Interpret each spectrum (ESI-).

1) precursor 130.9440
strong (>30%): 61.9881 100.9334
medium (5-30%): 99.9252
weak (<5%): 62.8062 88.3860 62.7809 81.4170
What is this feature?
Likely inorganic or metal-containing ion. The spectrum may be mixed. tR 6.8 min. Collision energy 35.

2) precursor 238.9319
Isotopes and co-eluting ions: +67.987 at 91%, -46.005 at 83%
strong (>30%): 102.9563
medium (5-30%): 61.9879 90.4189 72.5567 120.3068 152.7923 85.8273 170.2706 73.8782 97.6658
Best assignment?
Likely inorganic or metal-containing ion. A better scan would help confirm this. tR 6.9 min. Collision energy 35.

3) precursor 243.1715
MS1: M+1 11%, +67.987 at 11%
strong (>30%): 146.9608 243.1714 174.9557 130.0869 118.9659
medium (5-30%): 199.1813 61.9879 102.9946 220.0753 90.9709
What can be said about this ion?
Mass differences fit CO2 to 199.1813. Tentative composition C12H23N2O3-. Some main peaks are unassigned, so the spectrum may be mixed. tR 6.8 min. Collision energy 35.

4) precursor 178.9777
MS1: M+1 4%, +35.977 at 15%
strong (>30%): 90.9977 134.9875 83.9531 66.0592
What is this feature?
Likely inorganic or metal-containing ion. A better scan would help confirm this. tR 7.0 min. Collision energy 35.

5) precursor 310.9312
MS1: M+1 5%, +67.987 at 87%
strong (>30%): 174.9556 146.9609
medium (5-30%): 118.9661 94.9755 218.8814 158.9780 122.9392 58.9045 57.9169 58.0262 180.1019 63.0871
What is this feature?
Likely inorganic or metal-containing ion. tR 7.0 min. Collision energy 35.

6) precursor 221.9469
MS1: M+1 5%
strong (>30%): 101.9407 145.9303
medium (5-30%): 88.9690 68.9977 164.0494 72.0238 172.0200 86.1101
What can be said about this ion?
Likely inorganic or metal-containing ion. tR 6.8 min. Collision energy 35.

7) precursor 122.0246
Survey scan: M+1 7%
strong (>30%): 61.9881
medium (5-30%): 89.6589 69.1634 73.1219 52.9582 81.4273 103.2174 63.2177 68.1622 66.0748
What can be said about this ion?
Tentative composition C6H4NO2-. A better scan would help confirm this. Some main peaks are unassigned, so the spectrum may be mixed. tR 6.9 min. Collision energy 35.

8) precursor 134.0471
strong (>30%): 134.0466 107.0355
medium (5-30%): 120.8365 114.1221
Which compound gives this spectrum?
Mass differences fit HCN to 107.0355. Tentative composition C5H4N5-. tR 6.7 min. Collision energy 35.

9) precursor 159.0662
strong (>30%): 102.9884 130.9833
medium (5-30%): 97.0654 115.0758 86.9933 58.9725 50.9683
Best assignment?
Tentative composition C7H11O4-. This spectrum alone may not be enough to confirm it. Some main peaks are unassigned, so the spectrum may be mixed. The spectrum may be mixed. tR 6.8 min. Collision energy 35.

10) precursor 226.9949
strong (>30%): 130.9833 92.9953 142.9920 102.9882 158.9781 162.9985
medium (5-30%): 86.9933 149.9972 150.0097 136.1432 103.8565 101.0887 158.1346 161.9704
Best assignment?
Tentative composition C5H2F7O2-. This spectrum alone may not be enough to confirm it. Some main peaks are unassigned, so the spectrum may be mixed. The spectrum may be mixed. tR 6.8 min. Collision energy 35.

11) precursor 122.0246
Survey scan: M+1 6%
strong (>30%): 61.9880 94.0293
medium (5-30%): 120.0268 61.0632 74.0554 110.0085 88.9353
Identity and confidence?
Mass differences fit CO to 94.0293. Tentative composition C6H4NO2-. A better scan would help confirm this. Some main peaks are unassigned, so the spectrum may be mixed. tR 6.9 min. Collision energy 35.

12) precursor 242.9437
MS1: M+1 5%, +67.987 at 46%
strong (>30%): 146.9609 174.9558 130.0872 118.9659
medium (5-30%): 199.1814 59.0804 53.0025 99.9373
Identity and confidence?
Likely inorganic or metal-containing ion. A better scan would help confirm this. tR 6.7 min. Collision energy 35.

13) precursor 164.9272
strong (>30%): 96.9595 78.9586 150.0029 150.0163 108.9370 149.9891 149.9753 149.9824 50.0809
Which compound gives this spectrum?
Likely inorganic or metal-containing ion. A better scan would help confirm this. The spectrum may be mixed. tR 6.7 min. Collision energy 35.

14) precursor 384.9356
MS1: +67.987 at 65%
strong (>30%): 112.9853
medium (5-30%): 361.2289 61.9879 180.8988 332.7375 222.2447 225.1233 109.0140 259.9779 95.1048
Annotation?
Likely inorganic or metal-containing ion. A better scan would help confirm this. tR 6.9 min. Collision energy 35.

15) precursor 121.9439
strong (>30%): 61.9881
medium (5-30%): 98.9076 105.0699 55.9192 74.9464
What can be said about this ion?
Likely inorganic or metal-containing ion. A better scan would help confirm this. The spectrum may be mixed. tR 6.9 min. Collision energy 35.

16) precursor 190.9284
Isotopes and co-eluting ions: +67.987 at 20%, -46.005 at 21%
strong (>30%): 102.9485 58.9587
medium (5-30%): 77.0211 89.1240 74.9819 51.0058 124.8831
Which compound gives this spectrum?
Likely inorganic or metal-containing ion. tR 7.0 min. Collision energy 35.

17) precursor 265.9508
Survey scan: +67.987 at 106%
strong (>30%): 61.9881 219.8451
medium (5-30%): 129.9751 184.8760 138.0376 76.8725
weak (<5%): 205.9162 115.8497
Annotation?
Reads as salt cluster ion (C3H3NO9Na3-). tR 7.0 min. Collision energy 35.

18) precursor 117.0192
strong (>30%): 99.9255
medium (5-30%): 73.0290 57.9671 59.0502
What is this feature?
Tentative composition C4H5O4-. A better scan would help confirm this. The spectrum may be mixed. tR 7.0 min. Collision energy 35.

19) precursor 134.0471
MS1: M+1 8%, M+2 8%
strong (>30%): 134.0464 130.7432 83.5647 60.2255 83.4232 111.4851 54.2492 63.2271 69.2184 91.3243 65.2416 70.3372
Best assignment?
Tentative composition C5H4N5-. A better scan would help confirm this. Some main peaks are unassigned, so the spectrum may be mixed. tR 7.0 min. Collision energy 35.

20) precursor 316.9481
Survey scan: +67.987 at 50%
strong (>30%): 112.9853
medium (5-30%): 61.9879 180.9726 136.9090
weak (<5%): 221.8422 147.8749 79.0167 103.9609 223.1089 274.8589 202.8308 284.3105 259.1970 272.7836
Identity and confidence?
Likely inorganic or metal-containing ion. tR 6.9 min. Collision energy 35.

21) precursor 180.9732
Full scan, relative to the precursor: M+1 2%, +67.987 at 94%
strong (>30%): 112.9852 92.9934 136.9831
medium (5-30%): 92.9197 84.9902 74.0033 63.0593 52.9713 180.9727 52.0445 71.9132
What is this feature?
Mass differences fit CO2 to 136.9831. Likely Trifluoroacetic acid, O=C(O)C(F)(F)F (C2HF3O2, [M-H+HCOONa]-). Another ion of the same compound would help confirm this. tR 6.8 min. Collision energy 35.

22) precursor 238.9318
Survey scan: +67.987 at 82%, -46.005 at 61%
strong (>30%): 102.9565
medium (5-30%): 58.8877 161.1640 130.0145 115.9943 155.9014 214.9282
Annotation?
Likely inorganic or metal-containing ion. tR 7.0 min. Collision energy 35.

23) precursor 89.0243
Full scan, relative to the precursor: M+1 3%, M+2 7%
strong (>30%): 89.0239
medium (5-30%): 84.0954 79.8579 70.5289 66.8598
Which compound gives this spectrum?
The ion is C3H5O3-. A better scan would help confirm this. tR 6.9 min. Collision energy 35.

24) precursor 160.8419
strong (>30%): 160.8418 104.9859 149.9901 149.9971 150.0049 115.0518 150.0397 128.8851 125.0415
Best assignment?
Likely inorganic or metal-containing ion. A better scan would help confirm this. tR 7.0 min. Collision energy 35.

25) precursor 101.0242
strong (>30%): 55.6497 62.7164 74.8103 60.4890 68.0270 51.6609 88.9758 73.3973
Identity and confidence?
Tentative composition C4H5O3-. Possibly formed in the source. Some main peaks are unassigned, so the spectrum may be mixed. The spectrum may be mixed. tR 6.8 min. Collision energy 35.

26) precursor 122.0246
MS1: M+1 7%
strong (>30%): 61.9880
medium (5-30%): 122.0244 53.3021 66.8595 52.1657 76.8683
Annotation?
Tentative composition C6H4NO2-. A better scan would help confirm this. Some main peaks are unassigned, so the spectrum may be mixed. tR 6.8 min. Collision energy 35.

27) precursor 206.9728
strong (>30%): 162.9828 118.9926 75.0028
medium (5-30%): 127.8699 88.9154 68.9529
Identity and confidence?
Likely inorganic or metal-containing ion. A better scan would help confirm this. tR 6.8 min. Collision energy 35.

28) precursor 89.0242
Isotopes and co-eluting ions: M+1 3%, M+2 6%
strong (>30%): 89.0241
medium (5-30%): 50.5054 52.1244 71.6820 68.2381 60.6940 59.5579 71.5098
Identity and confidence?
The ion is C3H5O3-. A better scan would help confirm this. Some main peaks are unassigned, so the spectrum may be mixed. tR 6.8 min. Collision energy 35.

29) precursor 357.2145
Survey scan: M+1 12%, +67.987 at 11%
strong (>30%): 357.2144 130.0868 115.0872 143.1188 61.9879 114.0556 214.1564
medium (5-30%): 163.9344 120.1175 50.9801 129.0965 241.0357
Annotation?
Tentative composition C16H29N4O5-. tR 7.0 min. Collision energy 35.

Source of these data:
Source: Vibrio cholerae
Acquired on: Thermo Fusion Orbitrap
Study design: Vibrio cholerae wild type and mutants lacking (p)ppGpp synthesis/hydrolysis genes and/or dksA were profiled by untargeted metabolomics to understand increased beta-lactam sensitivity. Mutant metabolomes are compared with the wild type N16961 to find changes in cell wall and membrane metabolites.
Sample metadata: material: bacterial cells; method: rp neg; strain: N16961 background; factor: mutanat; sample source: Bacterial origin
Data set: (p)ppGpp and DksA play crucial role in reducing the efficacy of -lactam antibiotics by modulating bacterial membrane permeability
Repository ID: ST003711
